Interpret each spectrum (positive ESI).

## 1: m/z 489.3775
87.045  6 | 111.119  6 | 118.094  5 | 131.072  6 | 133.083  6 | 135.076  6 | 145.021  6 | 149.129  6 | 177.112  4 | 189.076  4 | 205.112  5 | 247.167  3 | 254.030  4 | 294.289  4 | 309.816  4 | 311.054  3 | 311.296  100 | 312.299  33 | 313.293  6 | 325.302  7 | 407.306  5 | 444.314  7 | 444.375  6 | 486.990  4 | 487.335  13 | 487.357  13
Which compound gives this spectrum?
Best ion formula, uncertain: C27H53O7+. Retention time: 505 s.

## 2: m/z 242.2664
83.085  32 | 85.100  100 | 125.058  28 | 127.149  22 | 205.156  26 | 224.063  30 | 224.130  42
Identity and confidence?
Unknown. Retention time: 507 s.

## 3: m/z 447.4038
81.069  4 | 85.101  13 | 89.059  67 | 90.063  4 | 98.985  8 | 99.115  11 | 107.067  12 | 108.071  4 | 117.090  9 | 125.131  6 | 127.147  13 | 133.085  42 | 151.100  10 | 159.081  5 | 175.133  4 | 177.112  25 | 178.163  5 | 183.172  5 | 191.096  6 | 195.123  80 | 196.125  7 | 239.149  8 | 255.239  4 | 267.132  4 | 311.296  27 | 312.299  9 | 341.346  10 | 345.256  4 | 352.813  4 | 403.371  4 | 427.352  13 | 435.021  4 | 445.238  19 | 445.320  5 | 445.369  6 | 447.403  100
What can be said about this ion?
Best ion formula, uncertain: C26H55O5+. A better scan would help confirm this. Retention time: 510 s.

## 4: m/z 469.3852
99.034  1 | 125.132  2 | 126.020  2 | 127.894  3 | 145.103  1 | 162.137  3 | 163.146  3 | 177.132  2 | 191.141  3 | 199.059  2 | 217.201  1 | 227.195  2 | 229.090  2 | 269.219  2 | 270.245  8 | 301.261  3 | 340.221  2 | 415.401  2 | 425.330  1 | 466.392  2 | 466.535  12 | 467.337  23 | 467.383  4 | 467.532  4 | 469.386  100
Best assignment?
Best ion formula, uncertain: C26H54NaO5+. This ion alone may not settle the call. Retention time: 511 s.

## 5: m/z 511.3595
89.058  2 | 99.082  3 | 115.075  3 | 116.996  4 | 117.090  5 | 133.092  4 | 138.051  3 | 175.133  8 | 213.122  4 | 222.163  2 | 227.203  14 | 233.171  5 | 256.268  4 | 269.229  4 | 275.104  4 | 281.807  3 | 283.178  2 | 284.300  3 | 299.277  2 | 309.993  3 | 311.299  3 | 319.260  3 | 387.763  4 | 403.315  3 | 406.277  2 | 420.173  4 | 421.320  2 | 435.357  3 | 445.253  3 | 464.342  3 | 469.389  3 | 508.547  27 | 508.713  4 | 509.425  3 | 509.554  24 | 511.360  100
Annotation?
Best ion formula, uncertain: C27H52NaO7+. This ion alone may not settle the call. Retention time: 512 s.

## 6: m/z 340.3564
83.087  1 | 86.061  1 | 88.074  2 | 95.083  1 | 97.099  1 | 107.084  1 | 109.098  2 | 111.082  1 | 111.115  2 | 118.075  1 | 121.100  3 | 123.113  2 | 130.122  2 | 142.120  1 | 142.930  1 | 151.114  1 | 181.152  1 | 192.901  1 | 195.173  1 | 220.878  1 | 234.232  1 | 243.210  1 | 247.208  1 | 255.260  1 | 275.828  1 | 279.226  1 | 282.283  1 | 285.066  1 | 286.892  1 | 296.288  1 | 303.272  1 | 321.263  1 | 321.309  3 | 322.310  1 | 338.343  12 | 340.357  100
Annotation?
Best ion formula, uncertain: C22H46NO+. A better scan would help confirm this. Retention time: 513 s.

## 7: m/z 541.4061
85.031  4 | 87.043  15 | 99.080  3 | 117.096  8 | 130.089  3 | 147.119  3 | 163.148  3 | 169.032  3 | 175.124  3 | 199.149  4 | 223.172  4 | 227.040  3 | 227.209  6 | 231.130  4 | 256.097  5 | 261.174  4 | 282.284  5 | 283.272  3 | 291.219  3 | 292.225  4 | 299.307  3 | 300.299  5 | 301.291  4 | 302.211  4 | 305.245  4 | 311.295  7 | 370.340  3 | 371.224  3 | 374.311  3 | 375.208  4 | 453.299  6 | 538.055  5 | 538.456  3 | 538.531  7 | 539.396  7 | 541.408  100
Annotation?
Fragments with one fitting formula: 163.148 C12H19+, 87.043 C4H7O2+. Retention time: 513 s.

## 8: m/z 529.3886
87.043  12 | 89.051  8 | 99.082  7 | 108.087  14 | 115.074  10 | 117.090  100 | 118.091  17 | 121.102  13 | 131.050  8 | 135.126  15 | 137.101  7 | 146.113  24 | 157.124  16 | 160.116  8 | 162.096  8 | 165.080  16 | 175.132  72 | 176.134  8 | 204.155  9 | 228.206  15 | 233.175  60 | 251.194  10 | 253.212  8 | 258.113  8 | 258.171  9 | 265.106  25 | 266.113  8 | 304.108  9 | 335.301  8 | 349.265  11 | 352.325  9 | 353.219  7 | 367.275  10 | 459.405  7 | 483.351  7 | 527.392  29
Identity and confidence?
Best ion formula, uncertain: C33H53O5+. (p = 0.79). Retention time: 514 s.
Peak assignments: 265.106 C14H17O5+; 233.175 C12H25O4+; 175.132 C9H19O3+; 117.090 C6H13O2+; 87.043 C4H7O2+

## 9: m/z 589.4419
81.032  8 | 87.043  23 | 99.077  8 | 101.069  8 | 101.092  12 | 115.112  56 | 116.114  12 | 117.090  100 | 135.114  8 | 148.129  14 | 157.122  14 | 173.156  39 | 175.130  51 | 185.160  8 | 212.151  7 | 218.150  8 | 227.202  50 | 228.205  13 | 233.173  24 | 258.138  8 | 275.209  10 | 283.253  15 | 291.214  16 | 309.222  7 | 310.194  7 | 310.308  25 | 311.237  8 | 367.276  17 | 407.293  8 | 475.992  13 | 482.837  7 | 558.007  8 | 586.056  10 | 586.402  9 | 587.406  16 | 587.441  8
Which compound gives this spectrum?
Best ion formula, uncertain: C36H61O6+. A better scan would help confirm this. Retention time: 515 s.

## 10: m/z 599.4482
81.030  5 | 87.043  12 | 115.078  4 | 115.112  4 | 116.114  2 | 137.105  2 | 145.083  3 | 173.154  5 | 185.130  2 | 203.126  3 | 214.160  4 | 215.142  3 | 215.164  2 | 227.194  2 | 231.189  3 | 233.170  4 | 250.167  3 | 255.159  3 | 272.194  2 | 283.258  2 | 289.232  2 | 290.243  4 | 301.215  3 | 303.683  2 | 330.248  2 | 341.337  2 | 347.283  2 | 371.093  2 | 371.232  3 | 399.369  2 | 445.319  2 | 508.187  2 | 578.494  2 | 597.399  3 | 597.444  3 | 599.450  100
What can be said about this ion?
Best ion formula, uncertain: C32H64NaO8+. This ion alone may not settle the call. Retention time: 516 s.

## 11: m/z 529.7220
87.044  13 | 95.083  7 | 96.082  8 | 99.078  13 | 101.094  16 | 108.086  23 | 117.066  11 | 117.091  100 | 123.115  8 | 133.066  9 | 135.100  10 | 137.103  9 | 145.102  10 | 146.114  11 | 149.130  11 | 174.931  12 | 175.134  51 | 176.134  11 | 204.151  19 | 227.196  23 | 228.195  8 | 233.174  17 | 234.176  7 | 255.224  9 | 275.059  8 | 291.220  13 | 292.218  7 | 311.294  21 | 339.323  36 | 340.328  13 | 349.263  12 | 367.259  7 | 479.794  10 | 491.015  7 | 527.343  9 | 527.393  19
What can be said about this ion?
Fragments with one fitting formula: 135.100 C6H15O3+, 117.091 C6H13O2+, 87.044 C4H7O2+. Retention time: 517 s.

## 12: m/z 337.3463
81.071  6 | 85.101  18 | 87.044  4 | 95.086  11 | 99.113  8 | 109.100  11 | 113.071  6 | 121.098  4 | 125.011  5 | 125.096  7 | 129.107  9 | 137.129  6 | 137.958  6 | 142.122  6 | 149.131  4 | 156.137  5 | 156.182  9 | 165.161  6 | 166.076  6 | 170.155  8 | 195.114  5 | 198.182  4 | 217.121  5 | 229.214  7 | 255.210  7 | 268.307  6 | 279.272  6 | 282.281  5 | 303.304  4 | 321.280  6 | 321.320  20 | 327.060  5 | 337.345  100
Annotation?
Best ion formula, uncertain: C23H45O+. A better scan would help confirm this. Retention time: 517 s.

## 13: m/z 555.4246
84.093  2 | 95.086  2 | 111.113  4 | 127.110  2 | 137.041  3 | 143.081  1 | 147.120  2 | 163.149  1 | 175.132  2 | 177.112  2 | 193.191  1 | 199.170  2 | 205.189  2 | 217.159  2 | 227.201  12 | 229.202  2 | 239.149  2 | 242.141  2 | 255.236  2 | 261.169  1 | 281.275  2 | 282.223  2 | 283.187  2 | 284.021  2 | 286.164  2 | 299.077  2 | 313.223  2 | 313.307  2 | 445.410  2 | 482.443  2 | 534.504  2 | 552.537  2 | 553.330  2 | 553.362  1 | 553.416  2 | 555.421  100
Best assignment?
Best ion formula, uncertain: C30H60NaO7+. A better scan would help confirm this. Retention time: 518 s.

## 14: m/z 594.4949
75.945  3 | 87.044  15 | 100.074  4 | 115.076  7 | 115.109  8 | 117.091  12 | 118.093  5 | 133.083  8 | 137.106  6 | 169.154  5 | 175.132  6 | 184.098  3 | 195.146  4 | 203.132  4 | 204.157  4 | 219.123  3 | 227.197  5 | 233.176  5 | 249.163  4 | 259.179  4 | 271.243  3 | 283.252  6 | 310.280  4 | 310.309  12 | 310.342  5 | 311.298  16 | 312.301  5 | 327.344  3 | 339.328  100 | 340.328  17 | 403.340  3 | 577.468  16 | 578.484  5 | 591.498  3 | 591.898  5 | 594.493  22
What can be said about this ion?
Best ion formula, uncertain: C32H68NO8+. This ion alone may not settle the call. Much of the strong signal is not assigned to this ion. Retention time: 518 s.

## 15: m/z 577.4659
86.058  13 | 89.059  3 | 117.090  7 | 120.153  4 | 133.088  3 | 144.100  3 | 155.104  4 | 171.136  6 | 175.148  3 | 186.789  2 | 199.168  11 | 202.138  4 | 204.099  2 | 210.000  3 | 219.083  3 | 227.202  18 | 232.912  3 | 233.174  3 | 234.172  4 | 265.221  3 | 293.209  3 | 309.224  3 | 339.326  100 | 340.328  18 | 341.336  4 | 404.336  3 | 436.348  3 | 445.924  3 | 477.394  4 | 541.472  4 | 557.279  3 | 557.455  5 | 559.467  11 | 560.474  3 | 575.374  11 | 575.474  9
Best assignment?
Best ion formula, uncertain: C32H65O8+. A better scan would help confirm this. (p = 0.79). Retention time: 518 s.
Peak assignments: 477.394 C30H53O4+ (loss of C2H12O4); 339.326 C22H43O2+; 199.168 C12H23O2+; 171.136 C10H19O2+; 117.090 C6H13O2+

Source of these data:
Species: Homo sapiens
Instrument: maXis impact HD
Study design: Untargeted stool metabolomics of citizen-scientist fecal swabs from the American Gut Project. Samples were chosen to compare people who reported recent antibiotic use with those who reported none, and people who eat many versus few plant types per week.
Material: stool (fecal swab)
Extract: 90% ethanol-water
Method: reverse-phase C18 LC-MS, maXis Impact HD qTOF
Project: American Gut Phase 1 - Metabolomics
